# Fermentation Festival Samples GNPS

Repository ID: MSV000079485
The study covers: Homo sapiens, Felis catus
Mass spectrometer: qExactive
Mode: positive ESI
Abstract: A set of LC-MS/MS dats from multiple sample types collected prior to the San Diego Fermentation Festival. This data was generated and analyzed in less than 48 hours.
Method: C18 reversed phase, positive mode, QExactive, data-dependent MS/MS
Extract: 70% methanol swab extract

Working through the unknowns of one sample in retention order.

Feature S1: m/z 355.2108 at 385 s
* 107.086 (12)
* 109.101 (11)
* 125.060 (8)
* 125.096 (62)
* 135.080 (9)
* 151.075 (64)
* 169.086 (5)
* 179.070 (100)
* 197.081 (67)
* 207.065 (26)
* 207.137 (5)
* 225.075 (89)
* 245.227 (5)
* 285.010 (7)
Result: By mass alone: 135.080 C9H11O+, 125.096 C8H13O+, 125.060 C7H9O2+, 109.101 C8H13+, 107.086 C8H11+.

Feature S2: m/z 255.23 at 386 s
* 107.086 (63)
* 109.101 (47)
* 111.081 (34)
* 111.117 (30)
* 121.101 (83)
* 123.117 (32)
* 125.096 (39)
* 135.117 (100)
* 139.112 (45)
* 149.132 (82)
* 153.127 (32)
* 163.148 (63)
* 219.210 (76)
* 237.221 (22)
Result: By mass alone: 153.127 C10H17O+, 139.112 C9H15O+, 125.096 C8H13O+, 123.117 C9H15+.

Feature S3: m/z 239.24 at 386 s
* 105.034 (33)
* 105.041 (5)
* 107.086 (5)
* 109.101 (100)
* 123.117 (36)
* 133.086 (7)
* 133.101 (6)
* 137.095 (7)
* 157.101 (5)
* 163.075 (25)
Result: No confident match or formula.

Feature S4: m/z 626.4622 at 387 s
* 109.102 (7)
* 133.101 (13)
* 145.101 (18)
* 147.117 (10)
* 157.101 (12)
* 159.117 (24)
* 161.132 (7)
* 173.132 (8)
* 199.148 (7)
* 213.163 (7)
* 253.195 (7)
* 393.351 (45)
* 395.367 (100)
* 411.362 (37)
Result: By mass alone: 173.132 C13H17+, 161.132 C12H17+, 159.117 C12H15+, 157.101 C12H13+, 147.117 C11H15+, 145.101 C11H13+, 133.101 C10H13+, 109.102 C8H13+.

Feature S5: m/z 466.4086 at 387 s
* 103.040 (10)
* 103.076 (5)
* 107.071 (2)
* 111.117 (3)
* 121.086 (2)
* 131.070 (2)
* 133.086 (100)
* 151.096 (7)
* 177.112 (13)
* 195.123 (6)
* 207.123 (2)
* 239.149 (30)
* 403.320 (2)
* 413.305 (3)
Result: By mass alone: 151.096 C6H15O4+, 133.086 C6H13O3+, 103.076 C5H11O2+, 103.040 C4H7O3+. Possible markers: 133.086 (polyethylene glycol unit).

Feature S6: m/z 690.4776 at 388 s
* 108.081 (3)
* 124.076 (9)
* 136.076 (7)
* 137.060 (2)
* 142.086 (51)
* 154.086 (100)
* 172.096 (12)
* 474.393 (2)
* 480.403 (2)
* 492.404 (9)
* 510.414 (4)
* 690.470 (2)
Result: By mass alone: 154.086 C8H12NO2+, 142.086 C7H12NO2+, 136.076 C8H10NO+, 124.076 C7H10NO+.

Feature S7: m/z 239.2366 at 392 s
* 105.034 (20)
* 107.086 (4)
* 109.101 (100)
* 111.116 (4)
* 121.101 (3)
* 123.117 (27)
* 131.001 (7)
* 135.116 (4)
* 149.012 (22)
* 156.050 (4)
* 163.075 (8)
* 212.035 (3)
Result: By mass alone: 123.117 C9H15+, 109.101 C8H13+.

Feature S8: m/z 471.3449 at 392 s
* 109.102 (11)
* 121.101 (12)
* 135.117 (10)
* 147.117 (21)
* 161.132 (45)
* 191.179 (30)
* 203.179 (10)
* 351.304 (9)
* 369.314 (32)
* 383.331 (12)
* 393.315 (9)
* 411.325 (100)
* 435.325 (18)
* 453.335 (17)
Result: By mass alone: 161.132 C12H17+, 147.117 C11H15+, 135.117 C10H15+, 109.102 C8H13+.

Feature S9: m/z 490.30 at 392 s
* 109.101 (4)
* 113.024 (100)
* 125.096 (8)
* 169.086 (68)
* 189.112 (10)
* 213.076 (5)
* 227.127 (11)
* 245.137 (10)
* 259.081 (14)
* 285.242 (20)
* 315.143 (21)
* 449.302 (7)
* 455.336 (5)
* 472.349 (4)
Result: By mass alone: 125.096 C8H13O+, 113.024 C5H5O3+.

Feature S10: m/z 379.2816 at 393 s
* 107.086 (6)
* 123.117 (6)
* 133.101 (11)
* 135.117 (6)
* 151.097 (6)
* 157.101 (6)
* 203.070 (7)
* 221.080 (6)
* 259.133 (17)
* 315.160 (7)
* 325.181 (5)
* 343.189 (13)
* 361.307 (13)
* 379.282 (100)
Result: By mass alone: 157.101 C12H13+, 135.117 C10H15+, 133.101 C10H13+, 123.117 C9H15+, 107.086 C8H11+.

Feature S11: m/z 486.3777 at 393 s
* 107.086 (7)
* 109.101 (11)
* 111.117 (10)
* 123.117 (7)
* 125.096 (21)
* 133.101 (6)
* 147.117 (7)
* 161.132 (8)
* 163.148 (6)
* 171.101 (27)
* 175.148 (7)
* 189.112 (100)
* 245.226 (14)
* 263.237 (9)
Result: By mass alone: 171.101 C9H15O3+, 163.148 C12H19+, 161.132 C12H17+, 147.117 C11H15+, 133.101 C10H13+, 125.096 C8H13O+, 123.117 C9H15+, 111.117 C8H15+, 109.101 C8H13+, 107.086 C8H11+.

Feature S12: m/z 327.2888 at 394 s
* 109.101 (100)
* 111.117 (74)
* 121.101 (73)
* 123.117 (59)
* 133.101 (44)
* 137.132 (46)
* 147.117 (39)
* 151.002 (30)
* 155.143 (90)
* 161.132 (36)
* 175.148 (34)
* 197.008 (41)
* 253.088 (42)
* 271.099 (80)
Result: By mass alone: 155.143 C10H19O+, 137.132 C10H17+, 123.117 C9H15+, 111.117 C8H15+, 109.101 C8H13+.

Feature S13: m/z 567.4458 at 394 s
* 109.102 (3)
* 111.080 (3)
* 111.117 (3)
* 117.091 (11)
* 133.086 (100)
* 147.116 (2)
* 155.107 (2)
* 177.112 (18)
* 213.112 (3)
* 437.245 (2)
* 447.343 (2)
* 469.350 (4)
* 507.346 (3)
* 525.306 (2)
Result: By mass alone: 133.086 C6H13O3+, 117.091 C6H13O2+. Possible markers: 133.086 (polyethylene glycol unit).

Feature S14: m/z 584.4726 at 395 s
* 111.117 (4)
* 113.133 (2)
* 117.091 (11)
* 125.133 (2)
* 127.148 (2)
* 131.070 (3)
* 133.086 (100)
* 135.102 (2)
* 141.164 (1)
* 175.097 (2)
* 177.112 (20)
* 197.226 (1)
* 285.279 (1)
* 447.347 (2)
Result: By mass alone: 133.086 C6H13O3+, 117.091 C6H13O2+. Possible markers: 133.086 (polyethylene glycol unit).

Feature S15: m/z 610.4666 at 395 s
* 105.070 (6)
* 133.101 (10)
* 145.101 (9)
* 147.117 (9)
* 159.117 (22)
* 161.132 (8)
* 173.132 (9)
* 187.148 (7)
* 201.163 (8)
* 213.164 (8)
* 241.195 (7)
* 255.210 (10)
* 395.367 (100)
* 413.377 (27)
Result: By mass alone: 173.132 C13H17+, 161.132 C12H17+, 159.117 C12H15+, 147.117 C11H15+, 145.101 C11H13+, 133.101 C10H13+, 105.070 C8H9+.
